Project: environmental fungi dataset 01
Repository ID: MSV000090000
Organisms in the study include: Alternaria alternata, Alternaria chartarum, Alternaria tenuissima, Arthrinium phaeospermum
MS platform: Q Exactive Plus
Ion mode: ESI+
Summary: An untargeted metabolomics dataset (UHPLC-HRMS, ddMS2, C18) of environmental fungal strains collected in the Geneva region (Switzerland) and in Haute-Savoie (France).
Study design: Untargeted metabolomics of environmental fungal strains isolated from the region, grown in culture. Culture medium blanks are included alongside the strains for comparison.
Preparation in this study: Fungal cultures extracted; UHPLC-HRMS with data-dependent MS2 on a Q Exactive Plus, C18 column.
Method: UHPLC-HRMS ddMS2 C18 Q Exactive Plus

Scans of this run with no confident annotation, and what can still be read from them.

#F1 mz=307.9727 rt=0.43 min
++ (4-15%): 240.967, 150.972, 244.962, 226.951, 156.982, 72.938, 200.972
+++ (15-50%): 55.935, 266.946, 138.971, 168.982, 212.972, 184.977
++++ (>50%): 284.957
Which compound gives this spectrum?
Reads as inorganic or metal-containing ion.

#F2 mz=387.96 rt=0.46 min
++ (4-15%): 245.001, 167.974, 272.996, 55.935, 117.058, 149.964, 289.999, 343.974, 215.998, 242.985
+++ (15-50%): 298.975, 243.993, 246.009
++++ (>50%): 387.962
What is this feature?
Probably not a sample metabolite as such: iron adduct ion, FeC14H8N2O8+.

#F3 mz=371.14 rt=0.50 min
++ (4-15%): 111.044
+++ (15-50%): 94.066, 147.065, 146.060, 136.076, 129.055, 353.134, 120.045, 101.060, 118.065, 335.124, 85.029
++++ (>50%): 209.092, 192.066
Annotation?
By mass alone: 147.065 C6H11O4+, 146.060 C9H8NO+, 136.076 C8H10NO+, 129.055 C6H9O3+, 118.065 C8H8N+, 111.044 C6H7O2+, 101.060 C5H9O2+, 94.066 C6H8N+, 85.029 C4H5O2+.

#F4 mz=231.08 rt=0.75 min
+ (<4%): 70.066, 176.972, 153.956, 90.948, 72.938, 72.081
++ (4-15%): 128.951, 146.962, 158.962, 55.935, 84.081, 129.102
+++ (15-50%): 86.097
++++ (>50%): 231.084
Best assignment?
By mass alone: 129.102 C6H13N2O+, 86.097 C5H12N+, 72.081 C4H10N+.

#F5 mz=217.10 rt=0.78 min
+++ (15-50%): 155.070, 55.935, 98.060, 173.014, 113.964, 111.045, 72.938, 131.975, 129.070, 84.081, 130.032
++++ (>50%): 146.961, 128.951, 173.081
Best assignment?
By mass alone: 129.070 C10H9+, 111.045 C6H7O2+, 98.060 C5H8NO+.

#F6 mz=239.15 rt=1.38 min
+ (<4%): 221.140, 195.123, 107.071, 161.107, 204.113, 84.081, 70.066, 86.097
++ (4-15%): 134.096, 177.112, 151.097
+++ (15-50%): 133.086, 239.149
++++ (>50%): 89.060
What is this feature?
By mass alone: 134.096 C9H12N+, 133.086 C6H13O3+, 89.060 C4H9O2+.

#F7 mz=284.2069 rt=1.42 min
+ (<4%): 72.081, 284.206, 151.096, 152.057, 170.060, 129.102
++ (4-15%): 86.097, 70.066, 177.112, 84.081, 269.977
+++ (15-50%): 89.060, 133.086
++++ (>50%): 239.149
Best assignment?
By mass alone: 84.081 C5H10N+.

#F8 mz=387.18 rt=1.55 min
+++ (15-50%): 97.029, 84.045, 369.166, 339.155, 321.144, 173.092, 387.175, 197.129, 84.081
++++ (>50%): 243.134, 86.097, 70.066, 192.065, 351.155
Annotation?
By mass alone: 173.092 C7H13N2O3+, 97.029 C5H5O2+, 86.097 C5H12N+, 84.045 C4H6NO+.

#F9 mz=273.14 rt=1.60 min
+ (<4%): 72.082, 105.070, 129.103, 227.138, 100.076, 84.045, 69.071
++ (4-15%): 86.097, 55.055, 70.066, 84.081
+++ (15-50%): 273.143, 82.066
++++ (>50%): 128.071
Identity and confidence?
By mass alone: 128.071 C6H10NO2+, 86.097 C5H12N+, 84.081 C5H10N+, 82.066 C5H8N+.

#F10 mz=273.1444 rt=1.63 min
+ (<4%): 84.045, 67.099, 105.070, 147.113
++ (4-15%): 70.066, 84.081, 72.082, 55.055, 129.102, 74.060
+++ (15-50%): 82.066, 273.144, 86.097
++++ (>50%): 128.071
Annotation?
By mass alone: 129.102 C6H13N2O+, 128.071 C6H10NO2+, 84.081 C5H10N+, 82.066 C5H8N+.

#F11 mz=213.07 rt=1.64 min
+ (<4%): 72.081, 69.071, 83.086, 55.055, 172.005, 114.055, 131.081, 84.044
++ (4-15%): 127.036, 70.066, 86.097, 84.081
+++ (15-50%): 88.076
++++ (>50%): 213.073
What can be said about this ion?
By mass alone: 114.055 C5H8NO2+, 88.076 C4H10NO+, 86.097 C5H12N+, 84.081 C5H10N+, 83.086 C6H11+, 70.066 C4H8N+.

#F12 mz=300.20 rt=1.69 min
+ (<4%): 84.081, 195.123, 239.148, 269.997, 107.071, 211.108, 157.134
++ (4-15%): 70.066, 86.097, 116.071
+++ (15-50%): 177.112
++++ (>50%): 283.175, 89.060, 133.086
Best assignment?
By mass alone: 116.071 C5H10NO2+, 89.060 C4H9O2+, 86.097 C5H12N+.

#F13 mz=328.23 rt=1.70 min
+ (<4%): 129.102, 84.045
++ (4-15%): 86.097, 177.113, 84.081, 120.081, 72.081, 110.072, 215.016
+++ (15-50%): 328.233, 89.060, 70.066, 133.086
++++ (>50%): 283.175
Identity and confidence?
By mass alone: 120.081 C8H10N+, 89.060 C4H9O2+, 86.097 C5H12N+, 84.081 C5H10N+.

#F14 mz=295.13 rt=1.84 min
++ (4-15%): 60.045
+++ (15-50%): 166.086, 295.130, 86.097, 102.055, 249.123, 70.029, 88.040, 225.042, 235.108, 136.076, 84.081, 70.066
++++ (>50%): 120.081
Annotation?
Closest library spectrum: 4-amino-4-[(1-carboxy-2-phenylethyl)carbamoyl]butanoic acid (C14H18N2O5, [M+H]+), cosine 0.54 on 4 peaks; too weak to name it. By mass alone: 136.076 C8H10NO+, 120.081 C8H10N+, 102.055 C4H8NO2+, 88.040 C3H6NO2+, 86.097 C5H12N+.

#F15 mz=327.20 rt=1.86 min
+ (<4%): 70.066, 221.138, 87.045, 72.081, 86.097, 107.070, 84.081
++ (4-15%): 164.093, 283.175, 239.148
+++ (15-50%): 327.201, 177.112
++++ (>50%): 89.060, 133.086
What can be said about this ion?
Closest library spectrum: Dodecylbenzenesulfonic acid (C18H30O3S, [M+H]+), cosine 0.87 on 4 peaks; too weak to name it. By mass alone: 164.093 C7H10N5+, 133.086 C6H13O3+, 89.060 C4H9O2+.

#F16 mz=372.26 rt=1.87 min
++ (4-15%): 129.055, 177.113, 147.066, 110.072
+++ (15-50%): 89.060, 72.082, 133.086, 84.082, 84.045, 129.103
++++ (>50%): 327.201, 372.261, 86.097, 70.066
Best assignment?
By mass alone: 147.066 C6H11O4+, 133.086 C6H13O3+, 129.103 C6H13N2O+, 129.055 C6H9O3+, 110.072 C5H8N3+, 89.060 C4H9O2+, 86.097 C5H12N+.

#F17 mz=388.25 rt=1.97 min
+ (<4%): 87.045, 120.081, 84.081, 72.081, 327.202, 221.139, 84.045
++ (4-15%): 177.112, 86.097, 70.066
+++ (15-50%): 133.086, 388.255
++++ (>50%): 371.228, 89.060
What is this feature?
By mass alone: 133.086 C6H13O3+, 89.060 C4H9O2+, 86.097 C5H12N+.

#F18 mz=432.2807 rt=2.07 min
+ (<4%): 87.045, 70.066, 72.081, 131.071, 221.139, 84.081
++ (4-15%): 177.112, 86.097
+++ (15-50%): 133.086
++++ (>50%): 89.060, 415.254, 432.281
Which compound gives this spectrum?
By mass alone: 133.086 C6H13O3+, 89.060 C4H9O2+.

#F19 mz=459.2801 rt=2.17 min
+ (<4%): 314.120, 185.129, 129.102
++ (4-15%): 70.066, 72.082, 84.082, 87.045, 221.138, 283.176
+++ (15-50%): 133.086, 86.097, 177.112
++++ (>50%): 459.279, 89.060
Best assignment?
By mass alone: 133.086 C6H13O3+, 89.060 C4H9O2+, 87.045 C4H7O2+, 86.097 C5H12N+.

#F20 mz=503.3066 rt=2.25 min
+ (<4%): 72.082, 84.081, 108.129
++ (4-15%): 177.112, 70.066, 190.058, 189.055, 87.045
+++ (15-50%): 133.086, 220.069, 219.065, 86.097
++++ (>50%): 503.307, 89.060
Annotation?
By mass alone: 133.086 C6H13O3+, 89.060 C4H9O2+, 86.097 C5H12N+.

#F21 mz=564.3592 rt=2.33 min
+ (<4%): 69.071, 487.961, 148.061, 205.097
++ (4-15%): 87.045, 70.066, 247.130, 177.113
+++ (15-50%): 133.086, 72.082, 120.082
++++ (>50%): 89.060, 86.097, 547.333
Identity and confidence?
By mass alone: 133.086 C6H13O3+.

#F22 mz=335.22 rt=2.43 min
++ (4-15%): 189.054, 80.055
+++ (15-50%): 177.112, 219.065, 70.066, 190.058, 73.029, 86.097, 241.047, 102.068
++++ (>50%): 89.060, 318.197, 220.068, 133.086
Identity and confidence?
By mass alone: 133.086 C6H13O3+, 89.060 C4H9O2+.

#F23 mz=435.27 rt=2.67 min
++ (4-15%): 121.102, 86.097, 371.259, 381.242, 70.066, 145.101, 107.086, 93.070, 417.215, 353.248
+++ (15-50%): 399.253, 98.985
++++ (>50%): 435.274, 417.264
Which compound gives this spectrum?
By mass alone: 121.102 C9H13+, 107.086 C8H11+, 93.070 C7H9+, 86.097 C5H12N+.

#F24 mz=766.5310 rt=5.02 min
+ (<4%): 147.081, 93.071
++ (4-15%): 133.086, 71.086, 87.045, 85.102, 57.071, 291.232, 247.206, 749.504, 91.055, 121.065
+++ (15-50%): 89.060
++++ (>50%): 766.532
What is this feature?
By mass alone: 133.086 C6H13O3+, 121.065 C8H9O+, 91.055 C7H7+.

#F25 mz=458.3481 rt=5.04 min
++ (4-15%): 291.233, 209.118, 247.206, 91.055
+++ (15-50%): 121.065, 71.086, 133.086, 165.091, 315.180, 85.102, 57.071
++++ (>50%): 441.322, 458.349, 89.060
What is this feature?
By mass alone: 165.091 C10H13O2+, 133.086 C6H13O3+, 121.065 C8H9O+.

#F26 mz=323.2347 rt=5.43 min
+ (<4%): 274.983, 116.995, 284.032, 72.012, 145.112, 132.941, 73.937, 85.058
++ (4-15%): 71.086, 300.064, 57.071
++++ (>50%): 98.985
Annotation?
Unassigned.
